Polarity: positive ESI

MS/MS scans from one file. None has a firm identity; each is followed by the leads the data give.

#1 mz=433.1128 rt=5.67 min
111.0077: 14% = C5H3O3+
145.0286: 100% = C9H5O2+
270.0514: 22% = C15H10O5+•
309.0753: 46% = C18H13O5+
Best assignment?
Ion formula probably C21H21O10+. (p = 0.78)

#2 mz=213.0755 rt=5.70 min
67.0549: 7% = C5H7+
81.0340: 8% = C5H5O+
91.0546: 6% = C7H7+
109.0287: 5% = C6H5O2+
125.0235: 17% = C6H5O3+
149.0599: 14% = C9H9O2+
195.0652: 100% = C10H11O4+
213.0752: 13% = C10H13O5+ (precursor)
Best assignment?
C10H13O5+; most likely C10H12O5 as [M+H]+. No structure assigned. (p = 0.81)

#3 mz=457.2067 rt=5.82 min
52.9530: 7%
85.0288: 28% = C4H5O2+
123.0804: 8% = C8H11O+
147.1165: 20% = C11H15+
151.1117: 22% = C10H15O+
173.1328: 16% = C13H17+
191.1431: 100% = C13H19O+
371.1680: 19%
Which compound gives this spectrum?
Ion formula probably C22H33O10+. (p = 0.65)

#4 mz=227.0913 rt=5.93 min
55.0186: 14% = C3H3O+
71.0497: 6% = C4H7O+
79.0549: 12% = C6H7+
83.0495: 8% = C5H7O+
97.0655: 6% = C6H9O+
109.0288: 62% = C6H5O2+
117.0698: 7% = C9H9+
124.0517: 8%
155.0338: 6% = C7H7O4+
163.0751: 9% = C10H11O2+
181.0860: 100% = C10H13O3+
191.0701: 5% = C11H11O3+
227.0901: 38% = C11H15O5+ (precursor)
Which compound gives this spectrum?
Ion formula probably C11H15O5+. (p = 0.75)

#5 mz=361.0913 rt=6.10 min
125.0244: 8%
213.0560: 15%
229.0495: 24% = C13H9O4+
254.0215: 10%
286.0476: 100% = C15H10O6+•
297.0392: 39% = C16H9O6+
Identity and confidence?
Ion formula probably C18H17O8+. (p = 0.64)

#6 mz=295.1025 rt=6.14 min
55.0185: 12% = C3H3O+
57.0341: 39% = C3H5O+
73.0290: 44% = C3H5O2+
85.0289: 100% = C4H5O2+
97.0288: 54% = C5H5O2+
Annotation?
C11H19O9+; most likely C11H18O9 as [M+H]+. No structure assigned. (p = 0.72).
Candidates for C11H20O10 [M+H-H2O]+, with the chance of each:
  beta-Gal-(1->3)-Ara, OCC1OC(OC2C(O)COC(O)C2O)C(O)C(O)C1O: 0.05
  Arabino-galactose, OCC1OC(O)C(O)C(OC2OCC(O)C(O)C2O)C1O: 0.04
  Glcp-(1<->1)-Xylp, OCC1OC(OC2OCC(O)C(O)C2O)C(O)C(O)C1O: 0.04
  other: 0.87

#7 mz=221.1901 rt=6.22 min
55.0549: 16% = C4H7+
67.0549: 25% = C5H7+
81.0705: 100% = C6H9+
91.0543: 21% = C7H7+
105.0704: 49% = C8H9+
133.1013: 44% = C10H13+
145.1017: 5%
161.1326: 30% = C12H17+
203.1795: 75% = C15H23+
Identity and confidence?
C15H25O+; most likely C15H24O as [M+H]+. No structure assigned. (p = 0.77)

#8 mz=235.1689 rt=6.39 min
67.0548: 30% = C5H7+
91.0547: 23% = C7H7+
105.0703: 48% = C8H9+
117.0702: 12% = C9H9+
123.0806: 100% = C8H11O+
129.0700: 10% = C10H9+
131.0857: 31% = C10H11+
137.0962: 38% = C9H13O+
151.1117: 6% = C10H15O+
165.1275: 42% = C11H17O+
173.1327: 12% = C13H17+
193.1587: 18% = C13H21O+
Annotation?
Ion formula probably C15H23O2+. (p = 0.82).
Candidates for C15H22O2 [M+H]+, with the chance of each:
  Procurcumenol, CC1=CC(=O)C(=C(C)C)CC2C1CCC2(C)O: 0.42
  other: 0.58

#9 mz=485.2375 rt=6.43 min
67.0547: 53% = C5H7+
79.0545: 62% = C6H7+
91.0548: 73% = C7H7+
105.0702: 92% = C8H9+
119.0855: 68% = C9H11+
135.1166: 28% = C10H15+
159.0284: 38% = C6H7O5+
201.1636: 100% = C15H21+
Best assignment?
Ion formula probably C24H37O10+. (p = 0.55).
Candidates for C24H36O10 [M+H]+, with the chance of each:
  Plantaricin BN, O=C(O)CCC1(CCC(=O)O)CCCCCCCCC(CCC(=O)O)(CCC(=O)O)C(=O)C1=O: 0.39
  other: 0.61

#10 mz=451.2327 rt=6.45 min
67.0548: 17% = C5H7+
81.0340: 20% = C5H5O+
85.0290: 25% = C4H5O2+
93.0704: 33% = C7H9+
105.0185: 6% = C3H5O4+
105.0703: 53% = C8H9+
119.0858: 100% = C9H11+
127.0391: 14% = C6H7O3+
131.0857: 14% = C10H11+
143.0861: 12% = C11H11+
145.1013: 24% = C11H13+
157.1006: 10% = C12H13+
183.1169: 7% = C14H15+
311.2018: 11%
What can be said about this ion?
Ion formula probably C24H35O8+. (p = 0.54).
Candidates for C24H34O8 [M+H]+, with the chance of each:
  CC(=O)OCC12C(OC(C)=O)C(O)C(C)C(C)(CC(O)c3ccco3)C1CCCC21CO1: 0.10
  other: 0.90

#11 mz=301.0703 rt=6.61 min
123.0080: 34%
151.0390: 23% = C8H7O3+
161.0233: 98% = C9H5O3+
199.0770: 17%
227.0701: 29% = C14H11O3+
257.0439: 100% = C14H9O5+
273.1121: 66%
Identity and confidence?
Ion formula probably C16H13O6+. (p = 0.82).
Candidates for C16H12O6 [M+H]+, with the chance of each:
  7-(2-hydroxyethoxy)-9-oxoxanthene-2-carboxylic acid, O=C(O)c1ccc2oc3ccc(OCCO)cc3c(=O)c2c1: 0.22
  other: 0.78

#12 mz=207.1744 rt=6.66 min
81.0705: 19% = C6H9+
91.0546: 12% = C7H7+
119.0492: 5%
123.1166: 7% = C9H15+
192.1508: 13% = C13H20O+•
207.1743: 100% = C14H23O+ (precursor)
Best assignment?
Ion formula probably C14H23O+. (p = 0.85)

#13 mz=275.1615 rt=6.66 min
83.0862: 47% = C6H11+
119.0860: 77% = C9H11+
257.1512: 100% = C15H22NaO2+
Which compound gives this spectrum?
Ion formula probably C15H24NaO3+. This ion alone may not settle the call. (p = 0.82)

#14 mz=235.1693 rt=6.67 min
55.0549: 12% = C4H7+
67.0548: 35% = C5H7+
69.0340: 10% = C4H5O+
91.0547: 29% = C7H7+
93.0703: 53% = C7H9+
105.0703: 70% = C8H9+
131.0856: 23% = C10H11+
143.0855: 15%
145.1012: 18% = C11H13+
157.1012: 40% = C12H13+
175.1119: 33% = C12H15O+
193.1586: 26% = C13H21O+
207.1012: 11%
217.1588: 100% = C15H21O+
What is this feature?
C15H23O2+; most likely C15H22O2 as [M+H]+. No structure assigned. (p = 0.71)

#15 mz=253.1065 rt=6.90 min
68.9976: 6% = C3HO2+
81.0703: 17% = C6H9+
119.0857: 10% = C9H11+
127.0390: 100% = C6H7O3+
211.0961: 28% = C11H15O4+
Annotation?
Ion formula probably C13H17O5+. (p = 0.64)
